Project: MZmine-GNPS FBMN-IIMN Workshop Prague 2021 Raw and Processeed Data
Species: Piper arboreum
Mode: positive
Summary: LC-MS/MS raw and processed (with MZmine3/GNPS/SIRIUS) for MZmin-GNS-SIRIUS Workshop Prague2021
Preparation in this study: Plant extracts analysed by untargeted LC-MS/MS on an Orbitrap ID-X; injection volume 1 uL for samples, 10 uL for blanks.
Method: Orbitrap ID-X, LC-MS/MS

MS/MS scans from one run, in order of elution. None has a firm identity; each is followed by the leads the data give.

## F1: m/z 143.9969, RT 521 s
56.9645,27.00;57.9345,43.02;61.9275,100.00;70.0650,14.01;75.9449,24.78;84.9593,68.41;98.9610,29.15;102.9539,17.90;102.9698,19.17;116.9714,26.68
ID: Likely inorganic or metal-containing ion. Estimated probability 0.80.

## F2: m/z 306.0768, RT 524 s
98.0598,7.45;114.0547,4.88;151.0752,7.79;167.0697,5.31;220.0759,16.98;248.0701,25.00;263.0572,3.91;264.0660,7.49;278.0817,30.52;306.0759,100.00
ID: Ion C18H12NO4+, likely [M+H]+ of C18H11NO4; structure open.

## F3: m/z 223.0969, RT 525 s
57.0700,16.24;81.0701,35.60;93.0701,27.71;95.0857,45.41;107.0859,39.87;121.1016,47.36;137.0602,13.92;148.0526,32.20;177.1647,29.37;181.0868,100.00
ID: Best ion formula, uncertain: C12H15O4+. Estimated probability 0.74.
Peak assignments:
  57.0700: C4H9+
  81.0701: C6H9+
  93.0701: C7H9+
  95.0857: C7H11+
  107.0859: C8H11+
  121.1016: C9H13+
  137.0602: C8H9O2+

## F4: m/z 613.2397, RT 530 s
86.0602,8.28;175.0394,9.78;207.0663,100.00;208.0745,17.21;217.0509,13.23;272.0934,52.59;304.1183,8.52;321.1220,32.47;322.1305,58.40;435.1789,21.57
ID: By mass alone: 86.0602 C4H8NO+.

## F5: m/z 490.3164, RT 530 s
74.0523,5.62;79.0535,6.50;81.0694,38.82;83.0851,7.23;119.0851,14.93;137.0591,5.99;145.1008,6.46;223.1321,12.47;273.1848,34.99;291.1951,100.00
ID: Best ion formula, uncertain: C28H44NO6+. Estimated probability 0.70.
Peak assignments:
  79.0535: C6H7+
  81.0694: C6H9+
  83.0851: C6H11+
  119.0851: C9H11+
  137.0591: C8H9O2+
  145.1008: C11H13+
  223.1321: C13H19O3+
  273.1848: C18H25O2+
  291.1951: C18H27O3+

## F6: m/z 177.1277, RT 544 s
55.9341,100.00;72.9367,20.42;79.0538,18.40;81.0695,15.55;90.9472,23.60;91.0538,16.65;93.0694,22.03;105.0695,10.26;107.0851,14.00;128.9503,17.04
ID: Best ion formula, uncertain: C12H17O+. The call may need more than this one scan. Much of the strong signal is not assigned to this ion.

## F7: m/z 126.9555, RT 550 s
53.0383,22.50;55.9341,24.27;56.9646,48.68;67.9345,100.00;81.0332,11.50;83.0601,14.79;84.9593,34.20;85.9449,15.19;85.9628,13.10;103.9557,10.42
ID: Likely inorganic or metal-containing ion. Estimated probability 0.80.

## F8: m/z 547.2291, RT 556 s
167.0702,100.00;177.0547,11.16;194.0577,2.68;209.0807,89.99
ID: Best ion formula, uncertain: C27H35N2O10+. This ion alone may not settle the call. Estimated probability 0.64.
Peak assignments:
  167.0702: C9H11O3+
  177.0547: C10H9O3+
  209.0807: C11H13O4+

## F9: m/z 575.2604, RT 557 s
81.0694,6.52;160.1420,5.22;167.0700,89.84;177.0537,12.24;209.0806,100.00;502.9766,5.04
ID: Tentative formulas, best first: C29H39N2O10+ 0.21. By mass alone: 81.0694 C6H9+.

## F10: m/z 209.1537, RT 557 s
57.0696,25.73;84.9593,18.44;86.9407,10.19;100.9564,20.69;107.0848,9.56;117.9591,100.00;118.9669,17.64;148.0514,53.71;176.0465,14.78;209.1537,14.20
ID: Best ion formula, uncertain: C13H21O2+. Much of the strong signal is not assigned to this ion.

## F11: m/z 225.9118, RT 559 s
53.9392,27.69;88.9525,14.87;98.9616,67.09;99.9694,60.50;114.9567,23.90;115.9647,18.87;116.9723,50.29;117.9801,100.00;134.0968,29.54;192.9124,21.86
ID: Likely inorganic or metal-containing ion. Estimated probability 0.80.

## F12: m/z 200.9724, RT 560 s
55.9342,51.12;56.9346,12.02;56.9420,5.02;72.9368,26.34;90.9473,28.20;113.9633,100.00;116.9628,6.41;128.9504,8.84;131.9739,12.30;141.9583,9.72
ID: Likely inorganic or metal-containing ion. Estimated probability 0.80.

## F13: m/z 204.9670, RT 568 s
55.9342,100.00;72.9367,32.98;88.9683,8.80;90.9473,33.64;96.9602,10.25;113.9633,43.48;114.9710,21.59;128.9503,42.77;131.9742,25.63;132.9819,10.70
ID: Likely inorganic or metal-containing ion. Estimated probability 0.80.

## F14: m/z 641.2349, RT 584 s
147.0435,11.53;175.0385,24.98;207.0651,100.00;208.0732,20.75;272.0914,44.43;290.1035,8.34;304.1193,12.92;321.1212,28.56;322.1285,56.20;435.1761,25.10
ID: Tentative formulas, best first: C32H37N2O12+ 0.17.

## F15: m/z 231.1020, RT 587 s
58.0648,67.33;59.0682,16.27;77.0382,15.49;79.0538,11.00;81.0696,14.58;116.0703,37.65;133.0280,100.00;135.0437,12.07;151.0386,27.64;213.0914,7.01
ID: Best ion formula, uncertain: C14H15O3+. Estimated probability 0.82.
Peak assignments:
  77.0382: C6H5+
  79.0538: C6H7+
  81.0696: C6H9+
  133.0280: C8H5O2+
  135.0437: C8H7O2+
  151.0386: C8H7O3+

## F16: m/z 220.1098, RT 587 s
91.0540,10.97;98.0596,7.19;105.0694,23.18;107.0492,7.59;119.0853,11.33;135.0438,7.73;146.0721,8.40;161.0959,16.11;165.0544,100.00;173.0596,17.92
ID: By mass alone: 119.0853 C9H11+, 107.0492 C7H7O+, 105.0694 C8H9+, 98.0596 C5H8NO+, 91.0540 C7H7+.

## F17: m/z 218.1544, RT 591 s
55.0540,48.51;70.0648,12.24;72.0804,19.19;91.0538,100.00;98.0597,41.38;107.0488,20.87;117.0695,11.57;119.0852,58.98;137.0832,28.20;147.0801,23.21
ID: Tentatively the lipid FA 10:4 amide of pyrrolidine (C14H19NO, [M+H]+). Estimated probability 0.81.
Peak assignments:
  55.0540: C4H7+
  70.0648: C4H8N+
  72.0804: C4H10N+
  91.0538: C7H7+
  98.0597: C5H8NO+
  107.0488: C7H7O+
  117.0695: C9H9+
  119.0852: C9H11+
  137.0832: C8H11NO+•
  147.0801: C10H11O+

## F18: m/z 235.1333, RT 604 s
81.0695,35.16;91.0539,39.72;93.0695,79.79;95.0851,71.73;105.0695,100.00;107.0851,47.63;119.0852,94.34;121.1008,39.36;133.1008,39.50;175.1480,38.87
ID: Ion C14H19O3+, likely [M+H]+ of C14H18O3; structure open. Estimated probability 0.75.
Peak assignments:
  81.0695: C6H9+
  91.0539: C7H7+
  93.0695: C7H9+
  95.0851: C7H11+
  105.0695: C8H9+
  107.0851: C8H11+
  119.0852: C9H11+
  121.1008: C9H13+
  133.1008: C10H13+

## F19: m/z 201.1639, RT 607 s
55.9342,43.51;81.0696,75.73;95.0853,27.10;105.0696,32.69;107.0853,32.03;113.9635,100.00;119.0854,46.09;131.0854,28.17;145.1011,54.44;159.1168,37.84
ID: Composition C15H21+; not identified further. Estimated probability 1.00.
Peak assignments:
  81.0696: C6H9+
  95.0853: C7H11+
  105.0696: C8H9+
  107.0853: C8H11+
  119.0854: C9H11+
  131.0854: C10H11+
  145.1011: C11H13+
  159.1168: C12H15+

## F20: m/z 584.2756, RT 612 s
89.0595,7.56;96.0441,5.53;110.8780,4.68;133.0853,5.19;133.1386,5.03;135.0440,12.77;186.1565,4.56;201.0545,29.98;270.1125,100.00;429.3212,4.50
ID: Best ion formula, uncertain: C34H38N3O6+. This ion alone may not settle the call. Estimated probability 0.77.
Peak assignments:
  96.0441: C5H6NO+
  135.0440: C8H7O2+
  201.0545: C12H9O3+
  270.1125: C16H16NO3+

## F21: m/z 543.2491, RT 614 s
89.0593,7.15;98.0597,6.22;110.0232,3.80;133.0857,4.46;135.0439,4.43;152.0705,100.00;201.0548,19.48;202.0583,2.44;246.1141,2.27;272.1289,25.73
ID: Best ion formula, uncertain: C32H35N2O6+. Likely class: Benzodioxoles. Estimated probability 0.79.
Chance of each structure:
  Piperyline, O=C(C=CC=Cc1ccc2c(c1)OCO2)N1CCCC1 as [2M+H]+: 18%
  O=C(C1C(C=Cc2ccc3c(c2)OCO3)C(C=Cc2ccc3c(c2)OCO3)C1C(=O)N1CCCC1)N1CCCC1 as [M+H]+ (in silico): 11%
  O=C(C=CC1C(C=Cc2ccc3c(c2)OCO3)C(C(=O)N2CCCC2)C1c1ccc2c(c1)OCO2)N1CCCC1 as [M+H]+ (in silico): 3%
  not listed: 68%
Peak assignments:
  98.0597: C5H8NO+
  135.0439: C8H7O2+
  152.0705: C8H10NO2+
  201.0548: C12H9O3+
  272.1289: C19H16N2+•

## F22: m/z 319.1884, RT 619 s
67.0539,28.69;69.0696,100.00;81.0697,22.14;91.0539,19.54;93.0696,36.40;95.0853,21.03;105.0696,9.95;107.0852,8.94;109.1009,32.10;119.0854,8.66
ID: Tentative formulas, best first: C17H28NaO4+ 0.14. By mass alone: 119.0854 C9H11+, 109.1009 C8H13+, 107.0852 C8H11+, 105.0696 C8H9+, 95.0853 C7H11+, 93.0696 C7H9+, 91.0539 C7H7+, 81.0697 C6H9+, 69.0696 C5H9+, 67.0539 C5H7+.

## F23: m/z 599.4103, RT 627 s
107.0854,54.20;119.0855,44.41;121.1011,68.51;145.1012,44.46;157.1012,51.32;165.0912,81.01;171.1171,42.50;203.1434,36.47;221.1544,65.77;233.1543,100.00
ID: Composition C40H55O4+; not identified further. Likely class: Prenol lipids. Estimated probability 0.99.
Peak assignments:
  107.0854: C8H11+
  119.0855: C9H11+
  121.1011: C9H13+
  145.1012: C11H13+
  157.1012: C12H13+
  165.0912: C10H13O2+
  171.1171: C13H15+
  203.1434: C14H19O+

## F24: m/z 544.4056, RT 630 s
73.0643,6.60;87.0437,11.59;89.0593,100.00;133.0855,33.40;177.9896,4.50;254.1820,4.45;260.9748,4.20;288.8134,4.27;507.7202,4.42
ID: [M+NH4]+ of C26H54O10; best candidate, uncertain: CCCCCCCCOCCOCCOCCOCCOCCOCCOCCOCCOCCO. Likely class: Organooxygen compounds. Estimated probability 0.63.
Chance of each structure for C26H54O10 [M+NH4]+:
  CCCCCCCCOCCOCCOCCOCCOCCOCCOCCOCCOCCO: 63%
  CCCCC(CC)COCCOCCOCCOCCOCCOCCOCCOCCOCCO: 4%
  not listed: 33%
Peak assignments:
  73.0643: C4H9O+
  87.0437: C4H7O2+
  89.0593: C4H9O2+
  133.0855: C6H13O3+

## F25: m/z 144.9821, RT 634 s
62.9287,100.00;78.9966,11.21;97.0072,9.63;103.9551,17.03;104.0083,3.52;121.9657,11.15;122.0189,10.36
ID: Likely inorganic or metal-containing ion. Estimated probability 0.80.

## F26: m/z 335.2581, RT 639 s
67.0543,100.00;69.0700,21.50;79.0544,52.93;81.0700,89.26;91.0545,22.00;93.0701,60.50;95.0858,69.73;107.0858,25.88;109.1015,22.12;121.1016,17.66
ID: Tentatively the lipid MG 18:3 (C21H36O4, [M+H-H2O]+). Estimated probability 0.68.
Peak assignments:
  67.0543: C5H7+
  69.0700: C5H9+
  79.0544: C6H7+
  81.0700: C6H9+
  91.0545: C7H7+
  93.0701: C7H9+
  95.0858: C7H11+
  107.0858: C8H11+
  109.1015: C8H13+
  121.1016: C9H13+

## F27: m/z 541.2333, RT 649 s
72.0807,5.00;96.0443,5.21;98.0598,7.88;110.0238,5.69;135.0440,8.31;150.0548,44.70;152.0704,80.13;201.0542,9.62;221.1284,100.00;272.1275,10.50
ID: Tentative formulas, best first: C32H33N2O6+ 0.18. By mass alone: 152.0704 C8H10NO2+, 110.0238 C5H4NO2+, 98.0598 C5H8NO+, 96.0443 C5H6NO+.

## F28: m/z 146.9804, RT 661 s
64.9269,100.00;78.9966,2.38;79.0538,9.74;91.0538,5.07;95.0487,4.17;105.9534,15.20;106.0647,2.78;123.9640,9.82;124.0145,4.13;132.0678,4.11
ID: Unassigned.

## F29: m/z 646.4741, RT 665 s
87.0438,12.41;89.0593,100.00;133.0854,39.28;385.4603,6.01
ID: [M+NH4]+ of C31H64O12; best candidate, uncertain: CCCCCCCCCOCCOCCOCCOCCOCCOCCOCCOCCOCCOCCOCCO. Likely class: Organooxygen compounds. Estimated probability 0.67.
Chance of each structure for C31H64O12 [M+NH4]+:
  CCCCCCCCCOCCOCCOCCOCCOCCOCCOCCOCCOCCOCCOCCO: 67%
  not listed: 33%
Peak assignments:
  87.0438: C4H7O2+
  89.0593: C4H9O2+
  133.0854: C6H13O3+

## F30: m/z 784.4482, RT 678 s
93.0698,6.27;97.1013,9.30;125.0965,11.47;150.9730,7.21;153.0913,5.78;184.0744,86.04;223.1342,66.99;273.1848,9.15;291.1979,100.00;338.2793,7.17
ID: By mass alone: 153.0913 C9H13O2+, 97.1013 C7H13+, 93.0698 C7H9+.
